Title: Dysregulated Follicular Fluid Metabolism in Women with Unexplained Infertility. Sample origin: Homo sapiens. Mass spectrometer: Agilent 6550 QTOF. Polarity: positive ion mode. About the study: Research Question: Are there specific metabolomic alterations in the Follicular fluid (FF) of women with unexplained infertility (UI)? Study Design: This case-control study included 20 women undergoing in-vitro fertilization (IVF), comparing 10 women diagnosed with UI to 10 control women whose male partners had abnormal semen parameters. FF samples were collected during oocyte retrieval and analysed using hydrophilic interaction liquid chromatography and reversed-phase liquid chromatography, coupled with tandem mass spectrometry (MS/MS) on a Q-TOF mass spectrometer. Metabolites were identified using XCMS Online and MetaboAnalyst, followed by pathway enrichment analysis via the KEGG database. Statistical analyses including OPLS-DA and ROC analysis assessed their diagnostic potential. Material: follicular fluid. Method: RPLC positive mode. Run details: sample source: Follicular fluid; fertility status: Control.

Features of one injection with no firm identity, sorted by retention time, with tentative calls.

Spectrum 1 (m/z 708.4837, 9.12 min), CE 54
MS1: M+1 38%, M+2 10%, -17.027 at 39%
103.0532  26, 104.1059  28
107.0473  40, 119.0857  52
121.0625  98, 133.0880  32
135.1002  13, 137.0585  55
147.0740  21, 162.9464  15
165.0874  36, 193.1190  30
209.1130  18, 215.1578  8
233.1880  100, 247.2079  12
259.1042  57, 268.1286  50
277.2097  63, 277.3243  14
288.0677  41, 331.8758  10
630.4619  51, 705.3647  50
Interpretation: Low-mass fragments fit 135.1002 C6H15O3+, 104.1059 C5H14NO+, 103.0532 C8H7+. Possible markers: 104.1059 (choline).

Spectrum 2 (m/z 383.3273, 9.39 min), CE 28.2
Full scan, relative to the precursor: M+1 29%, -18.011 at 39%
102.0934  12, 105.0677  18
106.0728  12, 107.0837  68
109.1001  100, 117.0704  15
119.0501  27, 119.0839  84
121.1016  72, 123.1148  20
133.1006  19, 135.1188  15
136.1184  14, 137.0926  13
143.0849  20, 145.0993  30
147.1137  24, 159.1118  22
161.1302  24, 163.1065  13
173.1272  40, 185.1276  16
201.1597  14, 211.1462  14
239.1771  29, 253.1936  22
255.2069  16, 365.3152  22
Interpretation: Ion formula probably C27H43O+. This spectrum alone may not be enough to confirm it.

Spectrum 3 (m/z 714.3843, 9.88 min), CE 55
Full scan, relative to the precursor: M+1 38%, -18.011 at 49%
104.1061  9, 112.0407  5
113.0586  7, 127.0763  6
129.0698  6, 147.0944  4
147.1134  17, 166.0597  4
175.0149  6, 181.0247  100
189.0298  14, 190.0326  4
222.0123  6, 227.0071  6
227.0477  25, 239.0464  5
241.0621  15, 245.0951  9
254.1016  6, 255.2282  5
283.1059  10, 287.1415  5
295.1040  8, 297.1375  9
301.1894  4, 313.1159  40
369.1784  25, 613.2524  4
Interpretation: Low-mass fragments fit 129.0698 C10H9+, 104.1061 C5H14NO+.

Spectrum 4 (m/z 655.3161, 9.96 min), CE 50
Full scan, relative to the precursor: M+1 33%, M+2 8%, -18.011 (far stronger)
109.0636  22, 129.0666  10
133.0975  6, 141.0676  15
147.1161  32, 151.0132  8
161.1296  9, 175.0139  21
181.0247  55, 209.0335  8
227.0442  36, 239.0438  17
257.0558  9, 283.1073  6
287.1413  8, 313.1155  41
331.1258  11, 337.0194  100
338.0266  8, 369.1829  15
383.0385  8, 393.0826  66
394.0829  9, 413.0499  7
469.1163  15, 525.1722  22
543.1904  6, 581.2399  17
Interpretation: Ion formula probably C33H53O9P2+. This ion alone may not settle the call.
Annotated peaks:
m/z 581.2399 C29H43O8P2+ loss of C4H10O
m/z 469.1163 C21H27O8P2+
m/z 393.0826 C15H23O8P2+
m/z 287.1413 C21H19O+
m/z 283.1073 C14H20O4P+
m/z 257.0558 C11H14O5P+
m/z 239.0438 C4H17O7P2+
m/z 227.0442 C10H12O4P+
m/z 209.0335 C3H15O6P2+
m/z 181.0247 C5H10O5P+
m/z 175.0139 C6H8O4P+
m/z 147.1161 C11H15+
m/z 141.0676 C4H14O3P+
m/z 109.0636 C7H9O+

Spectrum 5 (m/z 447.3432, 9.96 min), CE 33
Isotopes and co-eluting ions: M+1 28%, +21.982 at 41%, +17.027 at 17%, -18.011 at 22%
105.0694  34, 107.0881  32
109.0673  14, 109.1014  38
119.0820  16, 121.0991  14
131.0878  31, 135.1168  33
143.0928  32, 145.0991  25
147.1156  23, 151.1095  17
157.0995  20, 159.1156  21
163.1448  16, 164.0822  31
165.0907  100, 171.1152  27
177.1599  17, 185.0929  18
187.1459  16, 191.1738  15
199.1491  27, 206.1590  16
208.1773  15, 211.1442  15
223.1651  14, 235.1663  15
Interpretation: Ion formula probably C28H47O4+. A better scan would help confirm this. Much of the strong signal is not assigned to this ion.

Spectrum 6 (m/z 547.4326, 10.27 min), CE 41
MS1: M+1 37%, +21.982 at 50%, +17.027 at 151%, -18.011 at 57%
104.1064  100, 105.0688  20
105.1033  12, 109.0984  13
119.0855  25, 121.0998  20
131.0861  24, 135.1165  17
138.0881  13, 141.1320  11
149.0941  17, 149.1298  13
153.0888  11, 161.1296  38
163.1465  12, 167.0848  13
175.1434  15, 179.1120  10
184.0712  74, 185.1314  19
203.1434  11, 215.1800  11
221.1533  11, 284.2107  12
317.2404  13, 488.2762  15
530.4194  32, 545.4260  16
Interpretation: Low-mass fragments fit 163.1465 C12H19+, 135.1165 C10H15+, 121.0998 C9H13+, 119.0855 C9H11+, 105.0688 C8H9+, 104.1064 C5H14NO+. Possible markers: 104.1064 (choline).

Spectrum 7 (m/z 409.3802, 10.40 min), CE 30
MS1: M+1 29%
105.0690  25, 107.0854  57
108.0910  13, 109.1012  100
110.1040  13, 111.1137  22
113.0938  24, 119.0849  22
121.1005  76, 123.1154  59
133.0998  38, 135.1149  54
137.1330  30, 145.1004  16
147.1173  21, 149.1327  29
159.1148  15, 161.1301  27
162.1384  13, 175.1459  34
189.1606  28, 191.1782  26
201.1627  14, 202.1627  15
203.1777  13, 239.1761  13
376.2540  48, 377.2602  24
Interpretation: Ion formula probably C30H49+. A better scan would help confirm this.

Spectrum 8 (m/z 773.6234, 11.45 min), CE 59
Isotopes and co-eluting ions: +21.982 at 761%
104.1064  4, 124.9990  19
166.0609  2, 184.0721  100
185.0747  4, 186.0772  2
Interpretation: Likely the lipid PC O-36:2 (C44H86NO7P, [M+H]+). What was isolated is the M+1 isotope of that ion.

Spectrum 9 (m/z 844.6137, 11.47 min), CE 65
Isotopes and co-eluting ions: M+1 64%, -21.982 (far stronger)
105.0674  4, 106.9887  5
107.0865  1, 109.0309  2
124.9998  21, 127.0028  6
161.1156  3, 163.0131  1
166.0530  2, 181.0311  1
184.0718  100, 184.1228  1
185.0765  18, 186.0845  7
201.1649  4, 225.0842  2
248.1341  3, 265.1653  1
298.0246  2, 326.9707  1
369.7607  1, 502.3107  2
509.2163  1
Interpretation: Ion formula probably C48H88NNaO7P+. Likely class: Glycerophospholipids. This ion alone may not settle the call.
Annotated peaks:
m/z 106.9887 C2H4O3P+

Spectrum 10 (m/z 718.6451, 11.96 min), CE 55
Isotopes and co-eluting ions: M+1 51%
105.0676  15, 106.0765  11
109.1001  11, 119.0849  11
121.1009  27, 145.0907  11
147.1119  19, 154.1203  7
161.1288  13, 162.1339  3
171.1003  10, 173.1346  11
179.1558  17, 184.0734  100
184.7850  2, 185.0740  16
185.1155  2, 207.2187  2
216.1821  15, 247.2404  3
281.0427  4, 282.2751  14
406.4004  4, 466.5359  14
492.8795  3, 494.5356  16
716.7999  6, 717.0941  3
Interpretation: Low-mass fragments fit 147.1119 C6H15N2O2+, 121.1009 C9H13+, 119.0849 C9H11+, 109.1001 C8H13+.

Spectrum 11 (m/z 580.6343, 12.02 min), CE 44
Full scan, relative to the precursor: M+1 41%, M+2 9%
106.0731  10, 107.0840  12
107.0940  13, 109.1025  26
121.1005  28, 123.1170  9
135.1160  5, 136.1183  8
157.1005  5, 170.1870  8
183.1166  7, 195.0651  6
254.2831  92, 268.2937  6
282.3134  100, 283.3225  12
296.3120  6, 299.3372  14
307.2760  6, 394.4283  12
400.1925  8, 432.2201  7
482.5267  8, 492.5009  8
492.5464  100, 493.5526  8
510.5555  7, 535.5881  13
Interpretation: Ranked ion formulas (unconfirmed): C39H82NO+ 0.49. Low-mass fragments fit 157.1005 C12H13+, 121.1005 C9H13+, 107.0840 C8H11+.

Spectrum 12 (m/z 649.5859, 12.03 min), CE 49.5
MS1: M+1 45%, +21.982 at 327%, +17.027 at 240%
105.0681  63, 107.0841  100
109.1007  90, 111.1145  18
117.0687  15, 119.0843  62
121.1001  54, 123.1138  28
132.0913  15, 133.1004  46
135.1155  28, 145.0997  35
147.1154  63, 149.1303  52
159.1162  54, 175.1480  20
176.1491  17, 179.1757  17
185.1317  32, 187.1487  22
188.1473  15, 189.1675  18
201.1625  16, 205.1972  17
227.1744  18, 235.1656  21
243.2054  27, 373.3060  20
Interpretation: Ion formula probably C45H77O2+. This ion alone may not settle the call.
Annotated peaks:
m/z 373.3060 C25H41O2+
m/z 201.1625 C15H21+
m/z 185.1317 C14H17+
m/z 159.1162 C12H15+
m/z 147.1154 C11H15+
m/z 145.0997 C11H13+
m/z 135.1155 C10H15+
m/z 133.1004 C10H13+
m/z 121.1001 C9H13+
m/z 119.0843 C9H11+
m/z 117.0687 C9H9+
m/z 109.1007 C8H13+
m/z 107.0841 C8H11+

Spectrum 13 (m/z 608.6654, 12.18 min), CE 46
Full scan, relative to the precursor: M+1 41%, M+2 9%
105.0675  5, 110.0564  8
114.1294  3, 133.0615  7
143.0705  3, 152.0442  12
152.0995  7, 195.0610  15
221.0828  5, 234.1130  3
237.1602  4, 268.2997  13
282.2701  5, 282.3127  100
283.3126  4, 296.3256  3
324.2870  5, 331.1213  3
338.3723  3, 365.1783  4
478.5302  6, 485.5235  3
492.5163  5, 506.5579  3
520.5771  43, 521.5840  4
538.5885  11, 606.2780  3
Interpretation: Ranked ion formulas (unconfirmed): C41H86NO+ 0.59. Under C41H86NO+: fragment formulas: 538.5885 C36H76NO+, 520.5771 C36H74N+, 478.5302 C33H68N+, 282.3127 C19H40N+.

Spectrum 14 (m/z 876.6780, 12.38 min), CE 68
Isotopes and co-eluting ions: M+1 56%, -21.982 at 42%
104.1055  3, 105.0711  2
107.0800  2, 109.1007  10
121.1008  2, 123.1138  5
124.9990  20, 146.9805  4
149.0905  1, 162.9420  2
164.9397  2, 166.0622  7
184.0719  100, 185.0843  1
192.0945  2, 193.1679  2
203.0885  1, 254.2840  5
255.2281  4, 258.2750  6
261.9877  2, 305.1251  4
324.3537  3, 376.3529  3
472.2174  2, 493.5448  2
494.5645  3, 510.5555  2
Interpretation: Ion formula probably C52H95NO7P+.
Annotated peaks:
m/z 184.0719 C5H15NO4P+
m/z 166.0622 C5H13NO3P+
m/z 124.9990 C2H6O4P+
m/z 109.1007 C8H13+

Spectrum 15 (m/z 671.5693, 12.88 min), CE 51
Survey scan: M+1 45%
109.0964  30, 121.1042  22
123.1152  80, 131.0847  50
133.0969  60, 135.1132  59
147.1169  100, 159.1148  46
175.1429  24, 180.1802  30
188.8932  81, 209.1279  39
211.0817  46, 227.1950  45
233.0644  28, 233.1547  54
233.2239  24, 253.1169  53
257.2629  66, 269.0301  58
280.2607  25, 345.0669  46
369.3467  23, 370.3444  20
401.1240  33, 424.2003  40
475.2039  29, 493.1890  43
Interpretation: Ion formula C45H76NaO2+; adduct and structure open. This ion alone may not settle the call. Much of the strong signal is not assigned to this ion.
